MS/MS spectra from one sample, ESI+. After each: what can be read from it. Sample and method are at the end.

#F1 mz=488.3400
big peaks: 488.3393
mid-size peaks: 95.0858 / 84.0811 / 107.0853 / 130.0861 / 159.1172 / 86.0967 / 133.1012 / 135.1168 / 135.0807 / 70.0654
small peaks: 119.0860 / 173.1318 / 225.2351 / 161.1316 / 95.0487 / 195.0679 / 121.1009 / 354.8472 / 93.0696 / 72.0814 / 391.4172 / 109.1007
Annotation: Candidate ion formulas, none certain: C26H50NO5S+ (score 0.78, explains 87%). Top candidate: [M+H]+ of C26H49NO5S. Assuming C26H50NO5S+: fragment formulas: 173.1318 C13H17+, 161.1316 C12H17+, 159.1172 C12H15+, 135.1168 C10H15+, 135.0807 C9H11O+, 133.1012 C10H13+, 130.0861 C6H12NO2+, 121.1009 C9H13+, 119.0860 C9H11+, 109.1007 C8H13+, 107.0853 C8H11+, 95.0858 C7H11+, 95.0487 C6H7O+, 93.0696 C7H9+, 86.0967 C5H12N+, 84.0811 C5H10N+, 72.0814 C4H10N+, 70.0654 C4H8N+. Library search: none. It comes off at 3.8 min.

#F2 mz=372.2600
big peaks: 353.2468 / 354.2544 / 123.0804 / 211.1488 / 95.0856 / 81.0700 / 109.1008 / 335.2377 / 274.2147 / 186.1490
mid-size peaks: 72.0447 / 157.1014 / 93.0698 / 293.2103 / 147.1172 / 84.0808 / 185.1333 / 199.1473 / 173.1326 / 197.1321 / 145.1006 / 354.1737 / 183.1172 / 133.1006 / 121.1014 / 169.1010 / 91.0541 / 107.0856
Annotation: By mass alone: 169.1010 C13H13+, 157.1014 C12H13+, 147.1172 C11H15+, 145.1006 C11H13+, 133.1006 C10H13+, 123.0804 C8H11O+, 121.1014 C9H13+, 109.1008 C8H13+, 107.0856 C8H11+, 95.0856 C7H11+, 93.0698 C7H9+, 91.0541 C7H7+, 84.0808 C5H10N+, 81.0700 C6H9+, 72.0447 C3H6NO+. No confident formula. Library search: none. It comes off at 3.7 min.

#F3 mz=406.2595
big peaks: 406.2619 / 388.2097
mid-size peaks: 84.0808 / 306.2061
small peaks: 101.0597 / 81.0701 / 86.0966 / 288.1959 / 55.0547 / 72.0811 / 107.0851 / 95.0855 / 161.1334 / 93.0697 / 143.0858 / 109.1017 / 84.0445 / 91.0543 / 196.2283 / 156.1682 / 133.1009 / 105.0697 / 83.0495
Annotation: By mass alone: 143.0858 C11H11+, 133.1009 C10H13+, 109.1017 C8H13+, 107.0851 C8H11+, 105.0697 C8H9+, 101.0597 C5H9O2+, 95.0855 C7H11+, 93.0697 C7H9+, 91.0543 C7H7+, 86.0966 C5H12N+, 84.0808 C5H10N+, 84.0445 C4H6NO+, 83.0495 C5H7O+, 81.0701 C6H9+, 72.0811 C4H10N+, 55.0547 C4H7+. No confident formula. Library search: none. It comes off at 3.7 min.

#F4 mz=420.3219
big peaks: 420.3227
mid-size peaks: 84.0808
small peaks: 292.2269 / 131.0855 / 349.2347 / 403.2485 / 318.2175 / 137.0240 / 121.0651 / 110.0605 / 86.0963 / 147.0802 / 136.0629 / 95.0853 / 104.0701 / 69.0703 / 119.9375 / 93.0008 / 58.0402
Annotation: Ion formula probably C24H42N3O3+. Estimated probability 0.55. It comes off at 3.7 min.
Peaks:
m/z 69.0703 C5H9+
m/z 84.0808 C5H10N+
m/z 86.0963 C5H12N+
m/z 95.0853 C7H11+
m/z 104.0701 C4H10NO2+
m/z 110.0605 C6H8NO+
m/z 121.0651 C8H9O+
m/z 131.0855 C10H11+
m/z 136.0629 C7H8N2O+•
m/z 137.0240 C7H5O3+
m/z 147.0802 C10H11O+
m/z 292.2269 C18H30NO2+
m/z 318.2175 C18H28N3O2+
m/z 349.2347 C19H31N3O3+•
m/z 420.3227 C24H42N3O3+ (precursor)

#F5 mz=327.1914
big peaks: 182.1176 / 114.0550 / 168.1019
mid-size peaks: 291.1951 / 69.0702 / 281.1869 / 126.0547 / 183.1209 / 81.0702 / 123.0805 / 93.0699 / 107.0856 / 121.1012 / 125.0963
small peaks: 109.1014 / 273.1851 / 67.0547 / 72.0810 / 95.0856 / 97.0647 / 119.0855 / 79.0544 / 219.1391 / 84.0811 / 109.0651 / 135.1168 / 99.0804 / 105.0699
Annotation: Ion formula probably C16H27N2O5+. Estimated probability 0.68. It comes off at 3.6 min.
Peaks:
m/z 67.0547 C5H7+
m/z 69.0702 C5H9+
m/z 72.0810 C4H10N+
m/z 81.0702 C6H9+
m/z 93.0699 C7H9+
m/z 95.0856 C7H11+
m/z 97.0647 C6H9O+
m/z 107.0856 C8H11+
m/z 109.1014 C8H13+
m/z 114.0550 C5H8NO2+
m/z 121.1012 C9H13+
m/z 123.0805 C8H11O+
m/z 125.0963 C8H13O+
m/z 126.0547 C6H8NO2+
m/z 168.1019 C9H14NO2+
m/z 182.1176 C10H16NO2+
m/z 281.1869 C15H25N2O3+

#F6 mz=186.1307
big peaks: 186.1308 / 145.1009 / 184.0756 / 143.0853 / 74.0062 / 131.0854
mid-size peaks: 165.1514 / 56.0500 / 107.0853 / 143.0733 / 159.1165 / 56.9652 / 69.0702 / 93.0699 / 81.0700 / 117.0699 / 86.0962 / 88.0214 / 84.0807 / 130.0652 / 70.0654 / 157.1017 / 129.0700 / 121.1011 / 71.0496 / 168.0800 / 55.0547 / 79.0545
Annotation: By mass alone: 86.0962 C5H12N+, 84.0807 C5H10N+, 81.0700 C6H9+, 70.0654 C4H8N+, 69.0702 C5H9+, 56.0500 C3H6N+, 55.0547 C4H7+. No confident formula. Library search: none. It comes off at 3.6 min.

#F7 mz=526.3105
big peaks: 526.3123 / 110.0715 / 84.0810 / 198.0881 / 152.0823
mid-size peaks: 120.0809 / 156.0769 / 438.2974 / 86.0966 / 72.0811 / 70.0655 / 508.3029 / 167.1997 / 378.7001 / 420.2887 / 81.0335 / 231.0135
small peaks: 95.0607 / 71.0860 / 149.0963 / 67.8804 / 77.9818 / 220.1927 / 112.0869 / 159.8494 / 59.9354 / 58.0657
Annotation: Likely formula C26H43N3O8 ([M+H]+, ion C26H44N3O8+). This scan alone may not settle the call. Estimated probability 0.83. It comes off at 3.8 min.
Peaks:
m/z 58.0657 C3H8N+
m/z 70.0655 C4H8N+
m/z 71.0860 C5H11+
m/z 72.0811 C4H10N+
m/z 81.0335 C5H5O+
m/z 84.0810 C5H10N+
m/z 86.0966 C5H12N+
m/z 95.0607 C5H7N2+
m/z 110.0715 C5H8N3+
m/z 112.0869 C5H10N3+
m/z 120.0809 C8H10N+
m/z 149.0963 C10H13O+
m/z 152.0823 C7H10N3O+
m/z 156.0769 C6H10N3O2+
m/z 198.0881 C8H12N3O3+
m/z 220.1927 C14H24N2+•
m/z 231.0135 C8H7O8+
m/z 420.2887 C25H40O5+•
m/z 438.2974 C23H40N3O5+
m/z 508.3029 C26H42N3O7+
m/z 526.3123 C26H44N3O8+ (precursor)

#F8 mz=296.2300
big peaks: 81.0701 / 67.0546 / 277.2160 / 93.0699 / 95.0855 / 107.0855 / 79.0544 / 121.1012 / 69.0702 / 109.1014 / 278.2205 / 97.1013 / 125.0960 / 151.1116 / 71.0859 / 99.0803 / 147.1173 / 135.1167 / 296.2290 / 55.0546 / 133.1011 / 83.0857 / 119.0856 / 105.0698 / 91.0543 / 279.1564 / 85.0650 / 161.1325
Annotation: Tentatively the lipid FA 18:3;O (C18H30O3, [M+H]+). The selected precursor is its M+1 isotope peak. Estimated probability 0.52. It comes off at 3.7 min.

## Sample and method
Sample origin: Mus musculus
MS platform: Q Exactive
Study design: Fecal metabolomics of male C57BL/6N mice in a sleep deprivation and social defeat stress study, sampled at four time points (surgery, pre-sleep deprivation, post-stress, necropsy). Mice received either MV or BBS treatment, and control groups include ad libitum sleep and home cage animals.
Run details: strain: C57BL/6N; treatment: MV; material: stool; sleep: sleep deprivation; latitude and longitude as deposited: 42.06 N, 87.67 W; extract: methanol-water (1:1); time: necropsy; method: C18 reverse phase, positive mode, Q Exactive
Study: ONR Primary - Stool
